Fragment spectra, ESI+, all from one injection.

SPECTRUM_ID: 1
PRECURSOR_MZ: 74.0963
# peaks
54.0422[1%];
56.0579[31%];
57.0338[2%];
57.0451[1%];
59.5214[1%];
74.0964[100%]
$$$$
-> Ion formula C4H12N+; adduct and structure open. Eluted at 392 s.

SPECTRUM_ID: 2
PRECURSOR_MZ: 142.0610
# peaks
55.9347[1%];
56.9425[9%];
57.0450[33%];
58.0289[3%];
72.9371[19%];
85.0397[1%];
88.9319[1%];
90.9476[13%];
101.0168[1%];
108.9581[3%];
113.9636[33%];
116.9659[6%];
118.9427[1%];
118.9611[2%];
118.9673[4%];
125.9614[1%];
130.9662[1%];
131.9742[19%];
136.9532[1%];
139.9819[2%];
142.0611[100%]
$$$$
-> Reads as inorganic or metal-containing ion. This scan alone may not settle the call. Confidence 0.78. Eluted at 401 s.

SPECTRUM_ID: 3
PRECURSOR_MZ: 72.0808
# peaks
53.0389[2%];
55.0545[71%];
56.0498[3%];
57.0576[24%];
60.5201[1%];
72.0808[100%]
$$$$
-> C4H10N+; most likely C4H9N as [M+H]+. No structure assigned. Confidence 0.92. Eluted at 394 s.
Possible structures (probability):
- 19% Pyrrolidine, C1CCNC1 as [M+H]+
- 5% 1-amino-2-methylpropan-2-ol, CC(C)(O)CN as [M+H-H2O]+
- 76% other
Fragment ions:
- 72.0808 = precursor
- 55.0545 = C4H7+ (loss of NH3)

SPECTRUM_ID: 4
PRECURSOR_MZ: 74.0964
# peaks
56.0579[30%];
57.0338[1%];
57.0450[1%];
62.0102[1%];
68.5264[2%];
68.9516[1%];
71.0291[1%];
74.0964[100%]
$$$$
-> Ion formula C4H12N+; adduct and structure open. Eluted at 400 s.

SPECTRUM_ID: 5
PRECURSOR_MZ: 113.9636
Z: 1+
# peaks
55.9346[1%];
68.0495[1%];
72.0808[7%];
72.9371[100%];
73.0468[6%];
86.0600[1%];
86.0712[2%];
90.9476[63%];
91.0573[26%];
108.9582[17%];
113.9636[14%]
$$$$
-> Probably not a sample metabolite as such: iron adduct ion, FeC2H4NO+. Confidence 0.97. Eluted at 399 s.

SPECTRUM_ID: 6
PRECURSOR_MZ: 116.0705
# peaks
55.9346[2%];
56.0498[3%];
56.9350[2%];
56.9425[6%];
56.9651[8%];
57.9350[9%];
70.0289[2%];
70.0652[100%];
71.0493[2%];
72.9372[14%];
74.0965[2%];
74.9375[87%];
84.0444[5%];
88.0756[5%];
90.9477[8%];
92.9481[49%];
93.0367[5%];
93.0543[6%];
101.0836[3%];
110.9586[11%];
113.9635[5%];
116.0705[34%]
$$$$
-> Tentatively Proline, O=C(O)C1CCCN1 (C5H9NO2, [M+H]+). Much of the strong signal is not assigned to this ion. Eluted at 393 s.

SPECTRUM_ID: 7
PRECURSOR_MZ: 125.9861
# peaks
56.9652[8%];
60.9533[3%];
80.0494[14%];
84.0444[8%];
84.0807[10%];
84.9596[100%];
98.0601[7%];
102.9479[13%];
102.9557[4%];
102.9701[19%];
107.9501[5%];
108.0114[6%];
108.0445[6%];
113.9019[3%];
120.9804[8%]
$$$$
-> Probably not a sample metabolite as such: calcium adduct ion, CaC3H4NO2+. Confidence 0.65. Eluted at 399 s.

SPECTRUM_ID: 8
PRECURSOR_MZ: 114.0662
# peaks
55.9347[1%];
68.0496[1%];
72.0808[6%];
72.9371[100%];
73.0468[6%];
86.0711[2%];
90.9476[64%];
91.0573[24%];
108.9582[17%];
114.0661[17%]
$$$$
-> Tentative composition C4H8N3O+. This spectrum alone may not be enough to confirm it. Much of the strong signal is not assigned to this ion. Eluted at 399 s.

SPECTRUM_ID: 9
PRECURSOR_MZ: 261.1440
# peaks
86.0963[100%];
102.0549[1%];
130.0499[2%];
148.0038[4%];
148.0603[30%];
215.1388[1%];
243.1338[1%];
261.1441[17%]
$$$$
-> [M+H]+ of C11H20N2O5; probably Leu-Glu, CC(C)CC(N)C(=O)NC(CCC(=O)O)C(=O)O or a near isomer. Class: Carboxylic acids and derivatives. Confidence 0.88. Eluted at 393 s.
Possible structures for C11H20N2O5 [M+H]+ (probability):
- 88% Leu-Glu, CC(C)CC(N)C(=O)NC(CCC(=O)O)C(=O)O
- 12% other
Fragment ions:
- 261.1441 = precursor
- 148.0603 = C5H10NO4+
- 86.0963 = C5H12N+

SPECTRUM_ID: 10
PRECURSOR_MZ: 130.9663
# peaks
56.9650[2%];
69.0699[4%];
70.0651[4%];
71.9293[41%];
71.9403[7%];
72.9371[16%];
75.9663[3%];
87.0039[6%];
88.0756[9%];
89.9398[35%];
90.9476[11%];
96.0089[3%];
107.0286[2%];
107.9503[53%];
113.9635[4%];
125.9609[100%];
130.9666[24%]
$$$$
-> Reads as inorganic or metal-containing ion. Confidence 0.80. Eluted at 397 s.

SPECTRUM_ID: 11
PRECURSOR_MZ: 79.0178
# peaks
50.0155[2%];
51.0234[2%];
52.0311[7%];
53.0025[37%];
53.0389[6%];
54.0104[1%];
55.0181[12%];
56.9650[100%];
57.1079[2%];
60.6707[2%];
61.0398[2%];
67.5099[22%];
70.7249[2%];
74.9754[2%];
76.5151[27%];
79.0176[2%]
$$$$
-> Ion formula C5H3O+; adduct and structure open. This ion alone may not settle the call. Eluted at 391 s.

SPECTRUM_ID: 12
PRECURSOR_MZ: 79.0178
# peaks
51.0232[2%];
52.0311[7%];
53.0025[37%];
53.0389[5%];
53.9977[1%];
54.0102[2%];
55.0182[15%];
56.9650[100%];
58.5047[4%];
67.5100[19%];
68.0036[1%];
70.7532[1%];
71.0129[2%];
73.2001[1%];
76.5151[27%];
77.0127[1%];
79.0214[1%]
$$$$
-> Ion formula C5H3O+; adduct and structure open. This ion alone may not settle the call. Eluted at 398 s.

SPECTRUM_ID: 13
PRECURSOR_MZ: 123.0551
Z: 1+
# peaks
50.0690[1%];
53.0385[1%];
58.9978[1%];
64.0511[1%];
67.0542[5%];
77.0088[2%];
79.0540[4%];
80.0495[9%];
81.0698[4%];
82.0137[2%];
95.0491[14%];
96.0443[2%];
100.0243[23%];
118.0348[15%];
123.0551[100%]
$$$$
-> Tentative composition C6H7N2O+. Eluted at 395 s.

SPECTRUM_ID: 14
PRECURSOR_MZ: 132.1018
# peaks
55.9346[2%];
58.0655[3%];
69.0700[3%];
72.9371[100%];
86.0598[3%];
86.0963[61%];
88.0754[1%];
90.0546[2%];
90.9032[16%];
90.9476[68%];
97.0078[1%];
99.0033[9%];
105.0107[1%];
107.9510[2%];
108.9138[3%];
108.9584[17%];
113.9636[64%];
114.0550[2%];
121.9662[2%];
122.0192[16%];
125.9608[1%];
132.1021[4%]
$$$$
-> Ion formula C6H14NO2+; adduct and structure open. Much of the strong signal is not assigned to this ion. Eluted at 396 s.

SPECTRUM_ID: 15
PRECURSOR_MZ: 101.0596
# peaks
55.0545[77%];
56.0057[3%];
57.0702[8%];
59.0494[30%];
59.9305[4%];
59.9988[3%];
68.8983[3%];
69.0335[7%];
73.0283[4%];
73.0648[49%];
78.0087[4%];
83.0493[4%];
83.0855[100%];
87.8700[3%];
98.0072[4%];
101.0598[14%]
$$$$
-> C5H9O2+; most likely C5H8O2 as [M+H]+. No structure assigned. Confidence 0.99. Eluted at 393 s.
Possible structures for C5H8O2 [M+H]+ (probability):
- 26% Methyl methacrylate, C=C(C)C(=O)OC
- 5% Tiglic acid, CC=C(C)C(=O)O
- 69% other
Fragment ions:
- 101.0598 = precursor
- 83.0493 = C5H7O+ (loss of H2O)
- 73.0648 = C4H9O+ (loss of CO)
- 69.0335 = C4H5O+ (loss of CH4O)
- 59.0494 = C3H7O+ (loss of C2H2O)
- 57.0702 = C4H9+ (loss of CO2)
- 55.0545 = C4H7+ (loss of CH2O2)

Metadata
Organism or sample type: Homo sapiens
This injection: method: LC-MS/MS positive, data-dependent MS2 setting IE0; material: cord serum
Title: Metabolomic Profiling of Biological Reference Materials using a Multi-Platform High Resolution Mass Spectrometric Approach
Tags: Metabolomics, Biofluid
Repository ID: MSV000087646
